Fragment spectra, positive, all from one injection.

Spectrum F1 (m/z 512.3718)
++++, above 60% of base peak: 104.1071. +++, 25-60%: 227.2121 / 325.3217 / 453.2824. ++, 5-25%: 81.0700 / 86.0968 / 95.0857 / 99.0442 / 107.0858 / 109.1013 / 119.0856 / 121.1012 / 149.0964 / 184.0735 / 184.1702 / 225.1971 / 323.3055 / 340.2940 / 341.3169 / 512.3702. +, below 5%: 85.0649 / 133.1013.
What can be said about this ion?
C25H55NO7P+; most likely C25H54NO7P as [M+H]+. No structure assigned. RT 599 s.

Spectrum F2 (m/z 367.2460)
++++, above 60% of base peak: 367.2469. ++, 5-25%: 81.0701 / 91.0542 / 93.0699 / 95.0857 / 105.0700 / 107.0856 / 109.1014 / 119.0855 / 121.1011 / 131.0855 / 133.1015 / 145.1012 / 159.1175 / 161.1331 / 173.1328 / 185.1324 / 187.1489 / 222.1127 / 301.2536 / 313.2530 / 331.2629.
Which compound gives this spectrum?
Ion formula C19H36NaO5+; adduct and structure open. This ion alone may not settle the call. RT 600 s.
Fragment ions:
- 367.2469 = C19H36NaO5+ (precursor)
- 187.1489 = C14H19+
- 185.1324 = C14H17+
- 173.1328 = C13H17+
- 161.1331 = C12H17+
- 159.1175 = C12H15+
- 145.1012 = C11H13+
- 133.1015 = C10H13+
- 131.0855 = C10H11+
- 121.1011 = C9H13+
- 119.0855 = C9H11+
- 109.1014 = C8H13+
- 107.0856 = C8H11+
- 105.0700 = C8H9+
- 95.0857 = C7H11+
- 93.0699 = C7H9+
- 91.0542 = C7H7+
- 81.0701 = C6H9+

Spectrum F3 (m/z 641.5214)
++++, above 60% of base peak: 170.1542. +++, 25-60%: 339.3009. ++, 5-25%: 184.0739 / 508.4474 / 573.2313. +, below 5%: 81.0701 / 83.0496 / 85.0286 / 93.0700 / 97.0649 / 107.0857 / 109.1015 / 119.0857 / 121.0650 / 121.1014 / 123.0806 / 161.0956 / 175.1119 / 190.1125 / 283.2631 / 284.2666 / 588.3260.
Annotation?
Tentative composition C34H73O10+. This ion alone may not settle the call. Some main peaks are unassigned, so the spectrum may be mixed. RT 601 s.

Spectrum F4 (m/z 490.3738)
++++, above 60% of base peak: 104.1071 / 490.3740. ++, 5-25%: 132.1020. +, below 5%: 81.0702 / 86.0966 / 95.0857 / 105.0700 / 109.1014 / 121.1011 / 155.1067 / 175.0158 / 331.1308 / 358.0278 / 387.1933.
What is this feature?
[M+H]+ of C26H51NO7; probably LDGCC 16:0, CCCCCCCCCCCCCCCC(=O)OCC(O)COC(OCC[N+](C)(C)C)C(=O)[O-] or a near isomer. RT 601 s.
Ranked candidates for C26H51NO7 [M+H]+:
- LDGCC 16:0, CCCCCCCCCCCCCCCC(=O)OCC(O)COC(OCC[N+](C)(C)C)C(=O)[O-] 0.83
- none of these 0.17
Fragment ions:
- 490.3740 = C26H52NO7+ (precursor)
- 132.1020 = C6H14NO2+
- 104.1071 = C5H14NO+

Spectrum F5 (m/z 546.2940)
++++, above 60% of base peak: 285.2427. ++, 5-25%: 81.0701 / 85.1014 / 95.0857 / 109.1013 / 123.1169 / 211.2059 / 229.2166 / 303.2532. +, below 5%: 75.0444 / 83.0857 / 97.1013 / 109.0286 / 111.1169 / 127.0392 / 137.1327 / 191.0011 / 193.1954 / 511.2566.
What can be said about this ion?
Tentatively the lipid SQMG 14:0 (C23H44O11S, [M+NH4]+). RT 602 s.
Fragment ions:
- 303.2532 = C17H35O4+
- 285.2427 = C17H33O3+
- 229.2166 = C14H29O2+
- 211.2059 = C14H27O+
- 123.1169 = C9H15+
- 111.1169 = C8H15+
- 109.1013 = C8H13+
- 97.1013 = C7H13+
- 95.0857 = C7H11+
- 85.1014 = C6H13+
- 81.0701 = C6H9+

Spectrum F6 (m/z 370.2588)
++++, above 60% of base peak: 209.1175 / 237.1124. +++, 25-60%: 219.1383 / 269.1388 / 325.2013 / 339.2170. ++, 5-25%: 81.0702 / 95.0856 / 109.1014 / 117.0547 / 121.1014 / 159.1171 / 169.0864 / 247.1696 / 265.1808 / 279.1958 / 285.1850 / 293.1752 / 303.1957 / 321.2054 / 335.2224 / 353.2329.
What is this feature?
C20H36NO5+; most likely C20H32O5 as [M+NH4]+. No structure assigned. RT 603 s.
Fragment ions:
- 353.2329 = C20H33O5+
- 339.2170 = C19H31O5+
- 335.2224 = C20H31O4+
- 325.2013 = C18H29O5+
- 321.2054 = C19H29O4+
- 303.1957 = C19H27O3+
- 293.1752 = C17H25O4+
- 285.1850 = C19H25O2+
- 279.1958 = C17H27O3+
- 269.1388 = C14H21O5+
- 265.1808 = C16H25O3+
- 209.1175 = C12H17O3+
- 169.0864 = C9H13O3+
- 159.1171 = C12H15+
- 121.1014 = C9H13+
- 117.0547 = C5H9O3+
- 109.1014 = C8H13+
- 95.0856 = C7H11+
- 81.0702 = C6H9+

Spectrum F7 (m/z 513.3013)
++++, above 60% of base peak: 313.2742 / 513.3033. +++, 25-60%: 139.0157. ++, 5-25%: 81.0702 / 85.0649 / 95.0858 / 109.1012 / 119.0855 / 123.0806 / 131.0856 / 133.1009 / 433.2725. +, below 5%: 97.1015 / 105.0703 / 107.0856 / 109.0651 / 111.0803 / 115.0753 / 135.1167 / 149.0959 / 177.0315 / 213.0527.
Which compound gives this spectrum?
Low-mass fragments fit 133.1009 C10H13+, 131.0856 C10H11+, 123.0806 C8H11O+, 119.0855 C9H11+, 109.1012 C8H13+, 95.0858 C7H11+, 85.0649 C5H9O+, 81.0702 C6H9+. No confident formula. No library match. RT 604 s.

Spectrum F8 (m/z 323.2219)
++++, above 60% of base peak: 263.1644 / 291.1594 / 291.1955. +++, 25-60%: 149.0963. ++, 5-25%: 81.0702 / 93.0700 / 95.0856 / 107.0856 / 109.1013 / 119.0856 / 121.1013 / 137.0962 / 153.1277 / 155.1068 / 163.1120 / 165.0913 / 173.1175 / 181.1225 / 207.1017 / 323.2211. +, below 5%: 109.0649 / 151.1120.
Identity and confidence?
Tentatively the lipid FA 18:4;O2 methyl ester (C19H30O4, [M+H]+). RT 605 s.
Fragment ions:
- 323.2211 = C19H31O4+ (precursor)
- 291.1955 = C18H27O3+
- 263.1644 = C16H23O3+
- 207.1017 = C12H15O3+
- 181.1225 = C11H17O2+
- 173.1175 = C9H17O3+
- 165.0913 = C10H13O2+
- 163.1120 = C11H15O+
- 155.1068 = C9H15O2+
- 153.1277 = C10H17O+
- 149.0963 = C10H13O+
- 137.0962 = C9H13O+
- 121.1013 = C9H13+
- 119.0856 = C9H11+
- 109.1013 = C8H13+
- 109.0649 = C7H9O+
- 107.0856 = C8H11+
- 95.0856 = C7H11+
- 93.0700 = C7H9+
- 81.0702 = C6H9+

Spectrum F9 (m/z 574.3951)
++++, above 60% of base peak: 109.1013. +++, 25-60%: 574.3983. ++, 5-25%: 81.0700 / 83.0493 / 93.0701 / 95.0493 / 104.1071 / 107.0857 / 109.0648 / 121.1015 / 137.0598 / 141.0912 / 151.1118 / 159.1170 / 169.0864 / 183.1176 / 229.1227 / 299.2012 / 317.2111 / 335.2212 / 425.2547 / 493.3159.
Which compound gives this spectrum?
Formula candidates: C30H56NO9+ (score 0.61, explains 85%). Under C30H56NO9+: fragment formulas: 493.3159 C28H45O7+, 299.2012 C20H27O2+, 229.1227 C15H17O2+, 183.1176 C14H15+, 169.0864 C9H13O3+, 159.1170 C12H15+, 151.1118 C10H15O+, 141.0912 C8H13O2+, 137.0598 C8H9O2+, 121.1015 C9H13+, 109.1013 C8H13+, 109.0648 C7H9O+, 107.0857 C8H11+, 95.0493 C6H7O+, 93.0701 C7H9+, 83.0493 C5H7O+, 81.0700 C6H9+. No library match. RT 607 s.

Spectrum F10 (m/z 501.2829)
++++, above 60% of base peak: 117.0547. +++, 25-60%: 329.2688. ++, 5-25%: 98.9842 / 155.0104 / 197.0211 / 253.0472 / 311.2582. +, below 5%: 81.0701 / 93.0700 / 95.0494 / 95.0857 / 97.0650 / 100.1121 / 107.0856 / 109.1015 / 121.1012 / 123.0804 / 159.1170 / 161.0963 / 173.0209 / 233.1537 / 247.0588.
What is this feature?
Tentatively the lipid LPG 16:0;O (C22H45O10P, [M+H]+). RT 607 s.
Fragment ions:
- 329.2688 = C19H37O4+
- 311.2582 = C19H35O3+
- 253.0472 = C8H14O7P+
- 197.0211 = C5H10O6P+
- 173.0209 = C3H10O6P+
- 155.0104 = C3H8O5P+
- 117.0547 = C5H9O3+
- 98.9842 = H4O4P+

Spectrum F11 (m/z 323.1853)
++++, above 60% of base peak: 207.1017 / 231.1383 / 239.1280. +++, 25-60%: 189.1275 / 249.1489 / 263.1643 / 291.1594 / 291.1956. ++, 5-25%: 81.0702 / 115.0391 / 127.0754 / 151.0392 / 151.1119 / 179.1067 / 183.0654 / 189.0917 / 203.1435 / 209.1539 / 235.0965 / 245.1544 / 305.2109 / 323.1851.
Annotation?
C18H27O5+; most likely C18H26O5 as [M+H]+. No structure assigned. RT 609 s.
Fragment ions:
- 323.1851 = C18H27O5+ (precursor)
- 291.1594 = C17H23O4+
- 263.1643 = C16H23O3+
- 249.1489 = C15H21O3+
- 245.1544 = C16H21O2+
- 239.1280 = C13H19O4+
- 235.0965 = C13H15O4+
- 231.1383 = C15H19O2+
- 209.1539 = C13H21O2+
- 207.1017 = C12H15O3+
- 203.1435 = C14H19O+
- 189.1275 = C13H17O+
- 189.0917 = C12H13O2+
- 183.0654 = C9H11O4+
- 179.1067 = C11H15O2+
- 151.1119 = C10H15O+
- 151.0392 = C8H7O3+
- 127.0754 = C7H11O2+
- 115.0391 = C5H7O3+
- 81.0702 = C6H9+

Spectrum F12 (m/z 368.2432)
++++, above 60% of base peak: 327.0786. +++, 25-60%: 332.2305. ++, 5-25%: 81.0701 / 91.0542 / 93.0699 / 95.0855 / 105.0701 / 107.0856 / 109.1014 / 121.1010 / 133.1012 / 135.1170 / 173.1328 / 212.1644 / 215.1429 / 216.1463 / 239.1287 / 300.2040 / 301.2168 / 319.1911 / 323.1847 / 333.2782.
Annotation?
C20H34NO5+; most likely C20H30O5 as [M+NH4]+. No structure assigned. RT 610 s.

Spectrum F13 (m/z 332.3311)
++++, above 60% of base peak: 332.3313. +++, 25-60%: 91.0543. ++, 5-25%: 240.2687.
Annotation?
Benzyl-dimethyl-tetradecylammonium, CCCCCCCCCCCCCC[N+](C)(C)Cc1ccccc1 or a close isomer (C23H42N, [M]+). Class: Benzene and substituted derivatives. RT 610 s.
Ranked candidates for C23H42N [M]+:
- Benzyl-dimethyl-tetradecylammonium, CCCCCCCCCCCCCC[N+](C)(C)Cc1ccccc1 0.97
- none of these 0.03
Fragment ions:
- 332.3313 = C23H42N+ (precursor)
- 240.2687 = C16H34N+
- 91.0543 = C7H7+

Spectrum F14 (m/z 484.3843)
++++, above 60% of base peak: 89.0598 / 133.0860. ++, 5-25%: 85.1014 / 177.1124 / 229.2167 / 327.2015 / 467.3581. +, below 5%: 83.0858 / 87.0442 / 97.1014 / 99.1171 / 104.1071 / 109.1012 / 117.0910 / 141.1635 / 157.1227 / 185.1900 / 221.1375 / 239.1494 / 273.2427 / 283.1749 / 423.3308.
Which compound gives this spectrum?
[M+NH4]+ of C24H50O8; a weak lead is CCCCCCCCCCOCCOCCOCCOCCOCCOCCOCCO or something close to it. RT 612 s.
Ranked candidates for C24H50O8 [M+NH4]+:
- CCCCCCCCCCOCCOCCOCCOCCOCCOCCOCCO 0.65
- none of these 0.35
Fragment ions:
- 467.3581 = C24H51O8+
- 327.2015 = C14H31O8+
- 229.2167 = C14H29O2+
- 177.1124 = C8H17O4+
- 133.0860 = C6H13O3+
- 89.0598 = C4H9O2+
- 85.1014 = C6H13+

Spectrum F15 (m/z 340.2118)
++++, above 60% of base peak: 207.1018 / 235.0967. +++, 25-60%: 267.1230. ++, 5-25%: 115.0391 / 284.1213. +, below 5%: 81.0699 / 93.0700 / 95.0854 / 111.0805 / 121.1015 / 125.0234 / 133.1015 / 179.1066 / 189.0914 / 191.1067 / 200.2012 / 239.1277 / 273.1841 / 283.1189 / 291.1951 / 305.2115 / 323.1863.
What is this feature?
Tentative composition C18H30NO5+. RT 612 s.
Fragment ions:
- 267.1230 = C14H19O5+
- 207.1018 = C12H15O3+
- 115.0391 = C5H7O3+

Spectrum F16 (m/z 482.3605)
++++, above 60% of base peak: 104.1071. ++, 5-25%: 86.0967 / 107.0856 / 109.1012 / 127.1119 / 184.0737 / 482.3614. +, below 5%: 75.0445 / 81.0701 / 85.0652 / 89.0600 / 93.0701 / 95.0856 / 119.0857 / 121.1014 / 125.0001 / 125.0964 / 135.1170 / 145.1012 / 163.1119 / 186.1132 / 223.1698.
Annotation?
Probably LPC O-16:0, C24H52NO6P, as [M+H]+. RT 613 s.
Fragment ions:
- 482.3614 = C24H53NO6P+ (precursor)
- 184.0737 = C5H15NO4P+
- 127.1119 = C8H15O+
- 125.0001 = C2H6O4P+
- 109.1012 = C8H13+
- 107.0856 = C8H11+
- 104.1071 = C5H14NO+
- 95.0856 = C7H11+
- 86.0967 = C5H12N+
- 81.0701 = C6H9+

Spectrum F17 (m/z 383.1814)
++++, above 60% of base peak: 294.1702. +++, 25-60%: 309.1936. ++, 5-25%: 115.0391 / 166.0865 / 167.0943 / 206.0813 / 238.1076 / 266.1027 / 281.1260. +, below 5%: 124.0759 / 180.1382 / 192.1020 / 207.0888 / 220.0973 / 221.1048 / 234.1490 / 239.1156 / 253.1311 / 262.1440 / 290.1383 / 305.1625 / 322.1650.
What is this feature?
Formula candidates: C18H27N2O7+ (score 0.76, explains 100%). Under C18H27N2O7+: fragment formulas: 294.1702 C16H24NO4+, 266.1027 C13H16NO5+, 262.1440 C15H20NO3+, 238.1076 C12H16NO4+, 206.0813 C11H12NO3+, 166.0865 C9H12NO2+, 115.0391 C5H7O3+. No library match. RT 613 s.

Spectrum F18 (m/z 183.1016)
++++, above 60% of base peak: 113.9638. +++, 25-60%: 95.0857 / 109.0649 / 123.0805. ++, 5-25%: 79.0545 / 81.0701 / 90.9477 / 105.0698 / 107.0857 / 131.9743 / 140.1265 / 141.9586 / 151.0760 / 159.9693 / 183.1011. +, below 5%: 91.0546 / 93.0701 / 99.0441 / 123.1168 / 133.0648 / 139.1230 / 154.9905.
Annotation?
Ion formula C10H15O3+; adduct and structure open. May be an in-source fragment. Some main peaks are unassigned, so the spectrum may be mixed. RT 615 s.

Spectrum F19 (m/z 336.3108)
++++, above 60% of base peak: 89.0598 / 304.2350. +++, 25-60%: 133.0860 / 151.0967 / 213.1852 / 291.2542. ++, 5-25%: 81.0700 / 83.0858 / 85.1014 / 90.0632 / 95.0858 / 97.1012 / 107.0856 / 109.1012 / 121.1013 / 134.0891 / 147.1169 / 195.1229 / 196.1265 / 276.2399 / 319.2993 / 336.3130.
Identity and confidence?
[M+NH4]+ of C18H38O4; probably Triethylene Glycol Monododecyl Ether, CCCCCCCCCCCCOCCOCCOCCO or a near isomer. RT 615 s.
Ranked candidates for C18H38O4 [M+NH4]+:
- Triethylene Glycol Monododecyl Ether, CCCCCCCCCCCCOCCOCCOCCO 0.43
- none of these 0.57
Fragment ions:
- 336.3130 = C18H42NO4+ (precursor)
- 291.2542 = C16H35O4+
- 151.0967 = C6H15O4+
- 147.1169 = C11H15+
- 121.1013 = C9H13+
- 109.1012 = C8H13+
- 107.0856 = C8H11+
- 97.1012 = C7H13+
- 95.0858 = C7H11+
- 85.1014 = C6H13+
- 83.0858 = C6H11+
- 81.0700 = C6H9+

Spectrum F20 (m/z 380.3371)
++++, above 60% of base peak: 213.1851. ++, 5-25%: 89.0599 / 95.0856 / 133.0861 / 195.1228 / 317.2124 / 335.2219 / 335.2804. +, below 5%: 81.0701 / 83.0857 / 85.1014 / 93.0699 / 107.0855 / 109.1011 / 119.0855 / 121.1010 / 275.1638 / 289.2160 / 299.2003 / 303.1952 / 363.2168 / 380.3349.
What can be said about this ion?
Ion formula C20H46NO5+; adduct and structure open. Some main peaks are unassigned, so the spectrum may be mixed. RT 615 s.

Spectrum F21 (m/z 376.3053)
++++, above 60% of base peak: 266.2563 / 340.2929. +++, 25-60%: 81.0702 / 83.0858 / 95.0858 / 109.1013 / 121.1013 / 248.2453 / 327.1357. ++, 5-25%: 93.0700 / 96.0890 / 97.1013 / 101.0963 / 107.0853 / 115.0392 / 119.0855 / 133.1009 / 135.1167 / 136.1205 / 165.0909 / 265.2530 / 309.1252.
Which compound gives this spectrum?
Tentative composition C20H42NO5+. This ion alone may not settle the call. RT 616 s.
Fragment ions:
- 265.2530 = C18H33O+
- 165.0909 = C10H13O2+
- 135.1167 = C10H15+
- 133.1009 = C10H13+
- 121.1013 = C9H13+
- 119.0855 = C9H11+
- 115.0392 = C5H7O3+
- 109.1013 = C8H13+
- 107.0853 = C8H11+
- 101.0963 = C6H13O+
- 97.1013 = C7H13+
- 95.0858 = C7H11+
- 93.0700 = C7H9+
- 83.0858 = C6H11+
- 81.0702 = C6H9+

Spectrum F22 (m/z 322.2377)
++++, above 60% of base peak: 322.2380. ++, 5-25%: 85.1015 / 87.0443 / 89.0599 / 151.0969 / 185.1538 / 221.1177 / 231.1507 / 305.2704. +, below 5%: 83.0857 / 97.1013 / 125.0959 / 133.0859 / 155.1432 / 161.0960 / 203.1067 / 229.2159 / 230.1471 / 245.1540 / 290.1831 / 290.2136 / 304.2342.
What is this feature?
Tentative composition C19H32NO3+. RT 617 s.
Fragment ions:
- 322.2380 = C19H32NO3+ (precursor)
- 245.1540 = C16H21O2+
- 229.2159 = C14H29O2+
- 221.1177 = C13H17O3+
- 185.1538 = C11H21O2+
- 161.0960 = C11H13O+
- 155.1432 = C10H19O+
- 125.0959 = C8H13O+
- 97.1013 = C7H13+
- 87.0443 = C4H7O2+
- 85.1015 = C6H13+
- 83.0857 = C6H11+

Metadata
Source given for the study: Ocean Environmental Samples
Mass spectrometer: Q Exactive
Study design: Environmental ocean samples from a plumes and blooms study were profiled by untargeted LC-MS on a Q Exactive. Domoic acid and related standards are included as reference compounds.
Method: Q Exactive LC-MS
Data set: 220420 PlumesBlooms EnvMetabOrbi
